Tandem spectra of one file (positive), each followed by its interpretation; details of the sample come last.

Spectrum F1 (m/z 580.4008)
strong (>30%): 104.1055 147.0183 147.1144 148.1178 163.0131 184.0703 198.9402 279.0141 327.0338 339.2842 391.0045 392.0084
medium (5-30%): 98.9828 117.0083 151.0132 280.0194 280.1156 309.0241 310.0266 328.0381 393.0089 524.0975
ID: Best ion formula, uncertain: C29H59NO8P+. A better scan would help confirm this. Much of the strong signal is not assigned to this ion. Elutes at 20.2 min.

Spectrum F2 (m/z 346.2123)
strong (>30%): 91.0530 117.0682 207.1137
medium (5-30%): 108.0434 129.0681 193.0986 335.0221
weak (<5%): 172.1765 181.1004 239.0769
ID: Best ion formula, uncertain: C19H28N3O3+. Elutes at 16.4 min.

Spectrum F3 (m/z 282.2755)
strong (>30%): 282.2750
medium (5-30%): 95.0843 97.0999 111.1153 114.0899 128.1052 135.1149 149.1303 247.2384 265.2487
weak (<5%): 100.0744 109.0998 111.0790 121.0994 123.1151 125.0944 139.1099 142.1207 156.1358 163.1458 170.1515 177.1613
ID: Mass differences fit NH3 to 265.2487, H2O + NH3 to 247.2384. Elutes at 25.6 min.

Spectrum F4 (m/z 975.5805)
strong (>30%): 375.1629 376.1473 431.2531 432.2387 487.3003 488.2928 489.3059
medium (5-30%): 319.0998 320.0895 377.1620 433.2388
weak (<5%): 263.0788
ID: Best ion formula, uncertain: C54H82N2NaO12+. The selected precursor is its M+2 isotope peak. Elutes at 14.7 min.

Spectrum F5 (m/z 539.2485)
strong (>30%): 107.0478 159.0781 [C9H12NaO+]
medium (5-30%): 131.0838 175.0129 231.0748
ID: Best structure, with high confidence: Siponimod, CCc1cc(C(C)=NOCc2ccc(C3CCCCC3)c(C(F)(F)F)c2)ccc1CN1CC(C(=O)O)C1 (C29H35F3N2O3, [M+Na]+). A better scan would help confirm this. Elutes at 25.1 min.
Structure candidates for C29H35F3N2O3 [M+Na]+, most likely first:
- Siponimod, CCc1cc(C(C)=NOCc2ccc(C3CCCCC3)c(C(F)(F)F)c2)ccc1CN1CC(C(=O)O)C1 93%
- other 7%

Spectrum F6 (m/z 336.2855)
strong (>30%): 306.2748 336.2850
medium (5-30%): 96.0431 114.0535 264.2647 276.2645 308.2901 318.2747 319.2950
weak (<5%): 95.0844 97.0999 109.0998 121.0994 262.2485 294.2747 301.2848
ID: Mass differences fit H2O to 318.2747, CO to 308.2901, CH2O to 306.2748, C2H4O2 to 276.2645. Elutes at 25.0 min.

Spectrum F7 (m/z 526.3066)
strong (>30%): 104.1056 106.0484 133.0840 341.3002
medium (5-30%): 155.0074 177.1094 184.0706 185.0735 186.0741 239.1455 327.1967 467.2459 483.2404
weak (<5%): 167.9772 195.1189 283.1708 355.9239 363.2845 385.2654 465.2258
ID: Best ion formula, uncertain: C33H40N3O3+. A better scan would help confirm this. Elutes at 20.1 min.

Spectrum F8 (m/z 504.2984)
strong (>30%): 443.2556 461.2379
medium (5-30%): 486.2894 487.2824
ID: Tentatively Filibuvir, CCc1cc(CCC2(C3CCCC3)CC(O)=C(Cc3nc4nc(C)cc(C)n4n3)C(=O)O2)cc(CC)n1 (C29H37N5O3, [M+H]+). Elutes at 24.6 min.

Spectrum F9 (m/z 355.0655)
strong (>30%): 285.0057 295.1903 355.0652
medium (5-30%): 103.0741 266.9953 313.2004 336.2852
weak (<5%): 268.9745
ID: Likely siloxane background ion. Elutes at 25.8 min.

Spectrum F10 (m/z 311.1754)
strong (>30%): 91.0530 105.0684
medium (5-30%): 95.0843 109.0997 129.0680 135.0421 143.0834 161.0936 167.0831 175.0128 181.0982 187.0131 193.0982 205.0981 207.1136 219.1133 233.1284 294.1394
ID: Best ion formula, uncertain: C19H23N2O2+. A better scan would help confirm this. Elutes at 18.3 min.

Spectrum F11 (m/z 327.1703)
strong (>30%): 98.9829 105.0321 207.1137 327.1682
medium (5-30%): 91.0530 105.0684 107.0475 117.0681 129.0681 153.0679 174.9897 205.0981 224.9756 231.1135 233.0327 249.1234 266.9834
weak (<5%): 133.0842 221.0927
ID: Best ion formula, uncertain: C19H23N2O3+. A better scan would help confirm this. Elutes at 17.4 min.

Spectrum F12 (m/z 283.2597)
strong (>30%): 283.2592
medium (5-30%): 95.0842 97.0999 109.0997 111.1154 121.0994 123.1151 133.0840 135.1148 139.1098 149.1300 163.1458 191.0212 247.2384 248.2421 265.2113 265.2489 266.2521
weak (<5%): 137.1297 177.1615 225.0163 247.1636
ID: Mass differences fit H2O to 265.2489, 2 H2O to 247.2384. Elutes at 28.8 min.

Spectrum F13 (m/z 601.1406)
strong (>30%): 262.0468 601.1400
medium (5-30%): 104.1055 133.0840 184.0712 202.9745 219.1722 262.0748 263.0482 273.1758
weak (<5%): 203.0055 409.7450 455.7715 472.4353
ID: Unknown. Elutes at 19.6 min.

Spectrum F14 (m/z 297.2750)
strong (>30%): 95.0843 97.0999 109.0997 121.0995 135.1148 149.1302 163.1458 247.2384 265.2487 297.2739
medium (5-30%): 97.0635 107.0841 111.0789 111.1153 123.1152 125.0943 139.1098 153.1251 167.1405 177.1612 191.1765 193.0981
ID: Mass differences fit CH4O to 265.2487. Elutes at 27.0 min.

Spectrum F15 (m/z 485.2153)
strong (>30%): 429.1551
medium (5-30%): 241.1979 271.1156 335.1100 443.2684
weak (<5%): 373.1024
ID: Best ion formula, uncertain: C25H34NaO8+. A better scan would help confirm this. Elutes at 22.8 min.

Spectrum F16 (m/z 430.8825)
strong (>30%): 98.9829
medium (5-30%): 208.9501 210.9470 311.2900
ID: Likely inorganic or metal-containing ion. Elutes at 25.9 min.

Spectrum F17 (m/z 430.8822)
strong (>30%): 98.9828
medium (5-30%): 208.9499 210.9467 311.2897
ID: Likely inorganic or metal-containing ion. Elutes at 20.6 min.

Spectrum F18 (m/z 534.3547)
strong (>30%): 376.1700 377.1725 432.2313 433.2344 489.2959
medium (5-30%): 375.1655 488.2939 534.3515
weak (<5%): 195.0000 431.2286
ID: Mass differences fit C2H7N to 489.2959. Formula candidates: C27H53NO7P+ (53% of fragment height). If right, neutral C27H52NO7P, [M+H]+. Assuming C27H53NO7P+: assigned ions: 489.2959 C25H46O7P+, 433.2344 C21H38O7P+, 377.1725 C17H30O7P+. Elutes at 15.6 min.

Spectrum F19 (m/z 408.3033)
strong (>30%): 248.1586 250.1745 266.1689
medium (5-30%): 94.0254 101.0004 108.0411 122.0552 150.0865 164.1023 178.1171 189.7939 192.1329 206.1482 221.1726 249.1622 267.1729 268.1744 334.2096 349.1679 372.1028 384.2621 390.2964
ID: Formula candidates: C23H42N3OS+ (35% of fragment height). Elutes at 26.7 min.

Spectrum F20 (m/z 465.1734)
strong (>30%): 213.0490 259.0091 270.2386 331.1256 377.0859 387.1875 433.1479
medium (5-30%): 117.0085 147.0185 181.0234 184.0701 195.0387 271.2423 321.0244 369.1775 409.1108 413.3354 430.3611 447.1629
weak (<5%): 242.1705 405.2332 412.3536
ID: Mass differences fit CH4O to 433.1479, C4H8 to 409.1108. Elutes at 17.2 min.

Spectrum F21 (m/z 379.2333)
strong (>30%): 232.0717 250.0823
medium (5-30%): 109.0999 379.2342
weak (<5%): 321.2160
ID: Formula candidates: C19H31N4O4+ (61% of fragment height). Elutes at 20.9 min.

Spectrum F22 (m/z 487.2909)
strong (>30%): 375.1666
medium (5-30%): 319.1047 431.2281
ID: Mass differences fit C4H8 to 431.2281. Formula candidates: C26H39N4O5+ (100% of fragment height). Elutes at 17.5 min.

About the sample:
Species: Homo sapiens
Acquired on: LTQ Orbitrap Velos
Study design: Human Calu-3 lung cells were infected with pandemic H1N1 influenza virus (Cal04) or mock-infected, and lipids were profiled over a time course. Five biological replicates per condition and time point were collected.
This injection: method: lipidomics LC-MS/MS, positive mode, C18 column, LTQ Orbitrap Velos; extract: MPLEx chloroform/methanol, organic phase (lipids); material: cultured lung cells, lipid extract; treatment: mock infection; strain: Calu-3; time: 12 h
Title: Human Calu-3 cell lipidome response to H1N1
